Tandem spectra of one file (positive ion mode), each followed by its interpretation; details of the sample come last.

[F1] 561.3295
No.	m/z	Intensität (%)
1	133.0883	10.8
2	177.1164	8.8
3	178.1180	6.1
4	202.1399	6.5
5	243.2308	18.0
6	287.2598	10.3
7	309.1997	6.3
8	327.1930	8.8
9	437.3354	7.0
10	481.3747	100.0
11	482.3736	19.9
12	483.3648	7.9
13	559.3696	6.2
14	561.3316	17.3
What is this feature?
[M+H]+ of C25H52O11S; a weak lead is CCCCCCCCCCCOCCOCCOCCOCCOCCOCCOCCOS(=O)(=O)O or something close to it. Likely class: Organic sulfuric acids and derivatives. This scan alone may not settle the call. (p = 0.69). Retention time: 348 s.
Possible structures for C25H52O11S [M+H]+ (probability): CCCCCCCCCCCOCCOCCOCCOCCOCCOCCOCCOS(=O)(=O)O, p=69%; not listed, p=31%
Annotated peaks: 243.2308 C15H31O2+; 287.2598 C17H35O3+; 481.3747 C25H53O8+ (loss of SO3); 561.3316 C25H53O11S+ (precursor)

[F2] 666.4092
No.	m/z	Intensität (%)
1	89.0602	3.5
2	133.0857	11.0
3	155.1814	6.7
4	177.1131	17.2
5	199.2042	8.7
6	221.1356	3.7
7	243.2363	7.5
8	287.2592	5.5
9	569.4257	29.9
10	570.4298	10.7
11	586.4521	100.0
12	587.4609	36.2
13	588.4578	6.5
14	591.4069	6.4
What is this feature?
Ion C29H64NO13S+, likely [M+NH4]+ of C29H60O13S; structure open. Retention time: 349 s.

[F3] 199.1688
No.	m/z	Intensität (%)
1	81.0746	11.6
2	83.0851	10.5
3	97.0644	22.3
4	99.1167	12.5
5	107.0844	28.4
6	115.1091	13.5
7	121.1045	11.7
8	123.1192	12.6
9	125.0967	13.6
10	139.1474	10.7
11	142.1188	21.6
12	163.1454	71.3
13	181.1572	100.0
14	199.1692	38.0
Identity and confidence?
Ion C12H23O2+, likely [M+H]+ of C12H22O2; structure open. (p = 0.89). Retention time: 350 s.
Possible structures for C12H22O2 [M+H]+ (probability): 5-Dodecanolide, CCCCCCCC1CCCC(=O)O1, p=30%; 7-Hexyloxepan-2-one, CCCCCCC1CCCCC(=O)O1, p=9%; gamma-Dodecalactone, CCCCCCCCC1CCC(=O)O1, p=6%; 6-hexyl-5-methyloxan-2-one, CCCCCCC1OC(=O)CCC1C, p=4%; not listed, p=51%
Annotated peaks: 83.0851 C6H11+; 97.0644 C6H9O+; 99.1167 C7H15+; 107.0844 C8H11+ (loss of C4H12O2); 125.0967 C8H13O+ (loss of C4H10O); 139.1474 C10H19+ (loss of C2H4O2); 181.1572 C12H21O+ (loss of H2O); 199.1692 C12H23O2+ (precursor)

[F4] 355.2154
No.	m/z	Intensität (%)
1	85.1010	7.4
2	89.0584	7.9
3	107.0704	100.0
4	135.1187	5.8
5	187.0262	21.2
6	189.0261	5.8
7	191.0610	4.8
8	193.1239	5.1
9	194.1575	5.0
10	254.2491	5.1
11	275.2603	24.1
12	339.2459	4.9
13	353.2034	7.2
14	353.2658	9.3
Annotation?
Best ion formula, uncertain: C16H35O6S+. (p = 0.58). Retention time: 350 s.
Possible structures for C16H34O6S [M+H]+ (probability): 2-(2-dodecoxyethoxy)ethyl hydrogen sulfate, CCCCCCCCCCCCOCCOCCOS(=O)(=O)O, p=44%; not listed, p=56%
Annotated peaks: 85.1010 C6H13+; 89.0584 C4H9O2+; 107.0704 C4H11O3+; 187.0262 C4H11O6S+; 193.1239 C9H21O2S+

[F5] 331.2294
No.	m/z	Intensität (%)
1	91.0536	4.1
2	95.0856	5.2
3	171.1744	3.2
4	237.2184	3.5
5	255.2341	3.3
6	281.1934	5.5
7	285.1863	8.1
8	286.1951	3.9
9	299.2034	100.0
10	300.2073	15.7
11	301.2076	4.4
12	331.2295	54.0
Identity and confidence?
Ion C18H35O3S+, likely [M+H]+ of C18H34O3S; structure open. (p = 0.82). Retention time: 351 s.
Annotated peaks: 91.0536 C7H7+; 95.0856 C7H11+; 281.1934 C17H29OS+ (loss of CH6O2); 285.1863 C16H29O2S+ (loss of C2H6O); 299.2034 C17H31O2S+ (loss of CH4O); 331.2295 C18H35O3S+ (precursor)

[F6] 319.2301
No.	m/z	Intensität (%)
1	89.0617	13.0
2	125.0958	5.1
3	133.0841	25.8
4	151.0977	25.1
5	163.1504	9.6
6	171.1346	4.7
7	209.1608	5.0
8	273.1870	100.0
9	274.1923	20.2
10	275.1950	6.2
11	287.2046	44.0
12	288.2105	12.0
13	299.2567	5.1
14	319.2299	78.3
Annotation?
Best ion formula, uncertain: C17H35O3S+. This spectrum alone may not be enough to confirm it. (p = 0.58). Retention time: 352 s.
Annotated peaks: 125.0958 C8H13O+; 273.1870 C15H29O2S+ (loss of C2H6O); 287.2046 C16H31O2S+ (loss of CH4O); 319.2299 C17H35O3S+ (precursor)

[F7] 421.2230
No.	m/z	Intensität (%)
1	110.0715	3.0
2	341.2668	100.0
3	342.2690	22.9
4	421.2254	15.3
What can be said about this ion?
Likely 2-[2-(2-dodecoxyethoxy)ethoxy]ethyl hydrogen sulfate, CCCCCCCCCCCCOCCOCCOCCOS(=O)(=O)O or a close isomer (C18H38O7S, [M+Na]+). (p = 0.70). Retention time: 353 s.
Possible structures for C18H38O7S [M+Na]+ (probability): 2-[2-(2-dodecoxyethoxy)ethoxy]ethyl hydrogen sulfate, CCCCCCCCCCCCOCCOCCOCCOS(=O)(=O)O, p=70%; not listed, p=30%
Annotated peaks: 341.2668 C18H38NaO4+ (loss of SO3); 421.2254 C18H38NaO7S+ (precursor)

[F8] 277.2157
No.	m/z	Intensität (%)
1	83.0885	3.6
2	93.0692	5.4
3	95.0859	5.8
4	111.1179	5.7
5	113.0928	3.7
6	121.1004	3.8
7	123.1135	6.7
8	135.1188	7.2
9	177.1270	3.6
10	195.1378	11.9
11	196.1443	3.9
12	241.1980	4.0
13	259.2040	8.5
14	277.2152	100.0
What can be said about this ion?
The ion is C18H29O2+. Retention time: 354 s.

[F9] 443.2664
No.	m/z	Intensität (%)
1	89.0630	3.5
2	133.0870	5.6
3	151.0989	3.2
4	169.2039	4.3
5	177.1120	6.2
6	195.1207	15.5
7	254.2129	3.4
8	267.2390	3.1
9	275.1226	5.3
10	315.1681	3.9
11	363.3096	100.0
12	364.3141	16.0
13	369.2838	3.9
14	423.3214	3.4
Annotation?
[M+H]+ of C20H42O8S; a weak lead is CCCCCCCCCCCCOCCOCCOCCOCCOS(=O)(=O)O or something close to it. This scan alone may not settle the call. (p = 0.53). Retention time: 354 s.
Possible structures for C20H42O8S [M+H]+ (probability): CCCCCCCCCCCCOCCOCCOCCOCCOS(=O)(=O)O, p=53%; not listed, p=47%
Annotated peaks: 133.0870 C6H13O3+; 177.1120 C8H17O4+; 195.1207 C12H19S+; 363.3096 C20H43O5+ (loss of SO3)

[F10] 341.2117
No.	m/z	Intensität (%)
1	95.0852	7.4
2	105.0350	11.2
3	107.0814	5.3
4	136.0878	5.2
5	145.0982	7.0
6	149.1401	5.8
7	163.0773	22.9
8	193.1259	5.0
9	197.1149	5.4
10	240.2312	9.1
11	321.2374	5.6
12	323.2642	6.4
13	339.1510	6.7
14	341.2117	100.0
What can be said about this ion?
Best ion formula, uncertain: C22H29O3+. This scan alone may not settle the call. Retention time: 355 s.

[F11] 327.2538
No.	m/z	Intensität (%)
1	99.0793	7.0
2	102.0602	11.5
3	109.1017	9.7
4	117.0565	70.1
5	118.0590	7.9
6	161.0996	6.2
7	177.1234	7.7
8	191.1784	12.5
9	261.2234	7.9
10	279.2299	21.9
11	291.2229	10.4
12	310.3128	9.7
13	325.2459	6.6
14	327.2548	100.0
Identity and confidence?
The ion is C19H35O4+. This scan alone may not settle the call. Retention time: 356 s.

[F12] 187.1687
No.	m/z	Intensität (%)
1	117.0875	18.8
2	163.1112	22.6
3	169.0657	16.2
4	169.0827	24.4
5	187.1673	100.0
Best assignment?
Best ion formula, uncertain: C11H23O2+. Retention time: 356 s.

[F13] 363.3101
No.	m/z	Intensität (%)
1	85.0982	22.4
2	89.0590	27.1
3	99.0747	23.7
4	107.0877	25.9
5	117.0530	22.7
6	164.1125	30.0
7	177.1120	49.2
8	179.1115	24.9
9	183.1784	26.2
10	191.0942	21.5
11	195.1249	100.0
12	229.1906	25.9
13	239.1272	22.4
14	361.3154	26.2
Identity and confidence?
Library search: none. No formula scored well. By mass alone: 89.0590 C4H9O2+. Retention time: 356 s.

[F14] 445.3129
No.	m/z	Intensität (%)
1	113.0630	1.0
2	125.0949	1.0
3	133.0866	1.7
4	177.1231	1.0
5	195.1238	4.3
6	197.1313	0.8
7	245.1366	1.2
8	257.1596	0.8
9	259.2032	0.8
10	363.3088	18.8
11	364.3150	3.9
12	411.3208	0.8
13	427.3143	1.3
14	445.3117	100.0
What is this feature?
Ion C22H46NaO7+, likely [M+Na]+ of C22H46O7; structure open. Another ion of the same compound would help confirm this. (p = 0.76). Retention time: 357 s.
Annotated peaks: 125.0949 C8H13O+; 133.0866 C6H13O3+; 195.1238 C8H19O5+; 245.1366 C10H22NaO5+; 363.3088 C20H43O5+ (loss of C2H3NaO2); 445.3117 C22H46NaO7+ (precursor)

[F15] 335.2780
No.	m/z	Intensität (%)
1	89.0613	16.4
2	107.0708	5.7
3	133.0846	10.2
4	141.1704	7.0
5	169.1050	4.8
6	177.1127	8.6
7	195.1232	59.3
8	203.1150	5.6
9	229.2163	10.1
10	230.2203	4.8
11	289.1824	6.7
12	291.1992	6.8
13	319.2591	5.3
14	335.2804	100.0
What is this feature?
Best ion formula, uncertain: C18H39O5+. (p = 0.61). Retention time: 357 s.
Possible structures for C18H38O5 [M+H]+ (probability): 2-[2-[2-(2-decoxyethoxy)ethoxy]ethoxy]ethanol, CCCCCCCCCCOCCOCCOCCOCCO, p=20%; 2-[2-[2-[2-(2-methylnonoxy)ethoxy]ethoxy]ethoxy]ethanol, CCCCCCCC(C)COCCOCCOCCOCCO, p=5%; 2-[2-[2-[2-(3-methylnonoxy)ethoxy]ethoxy]ethoxy]ethanol, CCCCCCC(C)CCOCCOCCOCCOCCO, p=3%; not listed, p=72%
Annotated peaks: 107.0708 C4H11O3+; 195.1232 C8H19O5+; 229.2163 C14H29O2+; 335.2804 C18H39O5+ (precursor)

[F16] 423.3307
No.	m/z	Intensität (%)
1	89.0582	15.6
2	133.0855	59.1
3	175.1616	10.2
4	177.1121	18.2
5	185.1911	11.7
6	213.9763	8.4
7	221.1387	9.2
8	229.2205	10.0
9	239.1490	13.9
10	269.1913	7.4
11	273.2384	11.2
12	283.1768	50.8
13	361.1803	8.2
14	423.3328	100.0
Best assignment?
Best ion formula, uncertain: C22H47O7+. (p = 0.69). Retention time: 357 s.
Possible structures for C22H46O7 [M+H]+ (probability): CCCCCCCCCCOCCOCCOCCOCCOCCOCCO, p=38%; CCCCCC(CCCC)OCCOCCOCCOCCOCCOCCO, p=4%; not listed, p=58%
Annotated peaks: 133.0855 C6H13O3+; 177.1121 C8H17O4+; 185.1911 C12H25O+; 221.1387 C10H21O5+; 239.1490 C10H23O6+; 283.1768 C12H27O7+; 423.3328 C22H47O7+ (precursor)

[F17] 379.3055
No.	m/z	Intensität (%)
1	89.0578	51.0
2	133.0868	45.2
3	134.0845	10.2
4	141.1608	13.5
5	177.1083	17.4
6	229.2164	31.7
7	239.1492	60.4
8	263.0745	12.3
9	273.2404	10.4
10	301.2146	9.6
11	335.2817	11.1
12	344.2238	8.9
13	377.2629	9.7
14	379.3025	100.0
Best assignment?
The ion is C20H43O6+. This scan alone may not settle the call. Retention time: 357 s.

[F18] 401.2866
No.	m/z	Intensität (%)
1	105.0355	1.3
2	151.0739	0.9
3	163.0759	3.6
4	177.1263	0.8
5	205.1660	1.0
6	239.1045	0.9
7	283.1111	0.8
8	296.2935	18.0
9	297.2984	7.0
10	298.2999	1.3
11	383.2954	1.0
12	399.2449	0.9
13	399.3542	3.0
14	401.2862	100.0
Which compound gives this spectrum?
Best ion formula, uncertain: C20H42NaO6+. Another ion of the same compound would help confirm this. Retention time: 358 s.

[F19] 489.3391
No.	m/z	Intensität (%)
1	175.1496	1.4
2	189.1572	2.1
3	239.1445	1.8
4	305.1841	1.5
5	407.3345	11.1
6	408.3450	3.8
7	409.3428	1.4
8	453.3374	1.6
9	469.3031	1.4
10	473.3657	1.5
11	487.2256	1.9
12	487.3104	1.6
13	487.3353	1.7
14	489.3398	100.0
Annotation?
Best ion formula, uncertain: C24H50NaO8+. Another ion of the same compound would help confirm this. Retention time: 359 s.

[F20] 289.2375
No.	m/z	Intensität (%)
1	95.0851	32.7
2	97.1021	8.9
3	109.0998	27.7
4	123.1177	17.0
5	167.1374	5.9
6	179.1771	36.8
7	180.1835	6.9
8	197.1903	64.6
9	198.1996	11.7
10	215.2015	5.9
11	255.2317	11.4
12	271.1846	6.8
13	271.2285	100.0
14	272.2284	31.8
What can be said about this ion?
Tentatively the lipid MG 13:0 (C16H32O4, [M+H]+). (p = 0.58). Retention time: 360 s.
Annotated peaks: 95.0851 C7H11+; 97.1021 C7H13+; 109.0998 C8H13+; 123.1177 C9H15+; 197.1903 C13H25O+ (loss of C3H8O3); 215.2015 C13H27O2+ (loss of C3H6O2); 271.2285 C16H31O3+ (loss of H2O)

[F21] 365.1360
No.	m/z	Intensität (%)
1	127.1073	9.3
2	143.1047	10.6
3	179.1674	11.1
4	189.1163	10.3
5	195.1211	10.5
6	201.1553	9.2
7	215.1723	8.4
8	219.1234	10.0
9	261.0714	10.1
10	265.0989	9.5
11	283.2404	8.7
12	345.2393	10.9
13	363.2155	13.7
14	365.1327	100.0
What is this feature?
Best ion formula, uncertain: C20H22NaO5+. Another ion of the same compound would help confirm this. Retention time: 361 s.

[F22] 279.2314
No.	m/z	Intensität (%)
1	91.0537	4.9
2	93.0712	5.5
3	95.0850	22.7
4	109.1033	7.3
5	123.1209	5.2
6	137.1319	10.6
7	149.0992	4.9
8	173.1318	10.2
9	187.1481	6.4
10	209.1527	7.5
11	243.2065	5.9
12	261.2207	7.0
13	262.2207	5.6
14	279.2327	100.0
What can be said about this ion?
The ion is C18H31O2+. Retention time: 361 s.

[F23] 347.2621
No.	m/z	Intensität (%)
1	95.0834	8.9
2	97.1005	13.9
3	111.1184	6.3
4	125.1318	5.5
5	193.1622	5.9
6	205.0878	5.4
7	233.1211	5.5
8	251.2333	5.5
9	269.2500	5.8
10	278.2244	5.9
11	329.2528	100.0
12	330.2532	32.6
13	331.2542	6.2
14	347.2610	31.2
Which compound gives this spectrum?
Best ion formula, uncertain: C19H39O3S+. (p = 0.58). Retention time: 362 s.
Annotated peaks: 97.1005 C7H13+; 125.1318 C9H17+; 205.0878 C9H17O3S+; 233.1211 C11H21O3S+; 329.2528 C19H37O2S+ (loss of H2O); 347.2610 C19H39O3S+ (precursor)

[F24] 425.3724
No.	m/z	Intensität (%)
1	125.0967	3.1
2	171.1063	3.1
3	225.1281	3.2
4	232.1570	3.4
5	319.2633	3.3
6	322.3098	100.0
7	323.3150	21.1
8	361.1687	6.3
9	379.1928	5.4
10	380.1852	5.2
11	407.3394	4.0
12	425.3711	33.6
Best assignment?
Ion C25H49N2O3+, likely [M+H]+ of C25H48N2O3; structure open. Likely class: Carboxylic acids and derivatives. (p = 0.82). Retention time: 362 s.
Possible structures (probability): CCCCCCCCC=CCCCCCCCC(=O)NCCC[N+](C)(C)CC(=O)[O-] as [M+H]+, p=38%; CCCCCCCCC=CCCCCCCCC(=O)NCCC[N+](C)(C)CC(=O)O as [M]+, p=11%; 3-[[(Z)-octadec-9-enoyl]amino]propyl 2-methylprop-2-enoate, C=C(C)C(=O)OCCCNC(=O)CCCCCCCC=CCCCCCCCC as [M+NH4]+, p=4%; not listed, p=47%
Annotated peaks: 322.3098 C21H40NO+; 425.3711 C25H49N2O3+ (precursor)

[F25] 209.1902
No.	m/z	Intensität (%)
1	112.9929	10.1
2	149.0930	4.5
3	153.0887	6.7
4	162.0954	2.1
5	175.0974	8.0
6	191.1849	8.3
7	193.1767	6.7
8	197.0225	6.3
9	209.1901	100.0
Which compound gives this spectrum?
The ion is C14H25O+. This scan alone may not settle the call. Retention time: 363 s.

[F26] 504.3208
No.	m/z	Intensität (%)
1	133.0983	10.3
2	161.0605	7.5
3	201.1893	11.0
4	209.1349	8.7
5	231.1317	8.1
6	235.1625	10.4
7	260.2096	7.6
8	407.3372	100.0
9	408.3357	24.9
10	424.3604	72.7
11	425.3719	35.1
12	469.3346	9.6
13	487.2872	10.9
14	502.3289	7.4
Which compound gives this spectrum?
Best ion formula, uncertain: C22H50NO9S+. This scan alone may not settle the call. Retention time: 363 s.

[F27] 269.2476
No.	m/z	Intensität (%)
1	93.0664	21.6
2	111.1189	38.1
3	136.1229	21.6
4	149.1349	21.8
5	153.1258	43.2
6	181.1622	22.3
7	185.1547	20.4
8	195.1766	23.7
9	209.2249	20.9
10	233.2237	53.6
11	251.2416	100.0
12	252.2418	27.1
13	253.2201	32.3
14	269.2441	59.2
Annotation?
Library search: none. No formula scored well. Retention time: 364 s.

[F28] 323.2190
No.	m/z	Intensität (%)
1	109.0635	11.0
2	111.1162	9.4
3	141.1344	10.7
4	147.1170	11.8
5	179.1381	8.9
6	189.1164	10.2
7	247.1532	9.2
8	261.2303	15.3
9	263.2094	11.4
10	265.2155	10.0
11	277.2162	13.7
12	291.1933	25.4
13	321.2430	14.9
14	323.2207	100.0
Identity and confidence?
Best ion formula, uncertain: C19H31O4+. This scan alone may not settle the call. Retention time: 364 s.

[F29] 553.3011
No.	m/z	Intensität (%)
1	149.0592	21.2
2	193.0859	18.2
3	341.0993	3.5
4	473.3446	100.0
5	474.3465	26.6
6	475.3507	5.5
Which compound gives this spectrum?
[M+Na]+ of C24H50O10S; a weak lead is CCCCCCCCCCCCOCCOCCOCCOCCOCCOCCOS(=O)(=O)O or something close to it. (p = 0.50). Retention time: 364 s.
Possible structures for C24H50O10S [M+Na]+ (probability): CCCCCCCCCCCCOCCOCCOCCOCCOCCOCCOS(=O)(=O)O, p=50%; not listed, p=50%
Annotated peaks: 149.0592 C9H9O2+; 193.0859 C11H13O3+; 473.3446 C24H50NaO7+ (loss of SO3)

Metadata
Source: Homo sapiens
MS platform: maXis
Preparation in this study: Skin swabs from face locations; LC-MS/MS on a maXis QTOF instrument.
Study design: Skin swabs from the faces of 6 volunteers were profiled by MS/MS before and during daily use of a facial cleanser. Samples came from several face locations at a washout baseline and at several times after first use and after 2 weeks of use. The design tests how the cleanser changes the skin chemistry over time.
Material: facial skin swab
Time: day 1, 4 hours after first use
Treatment: Colgate facial cleanser
Dataset: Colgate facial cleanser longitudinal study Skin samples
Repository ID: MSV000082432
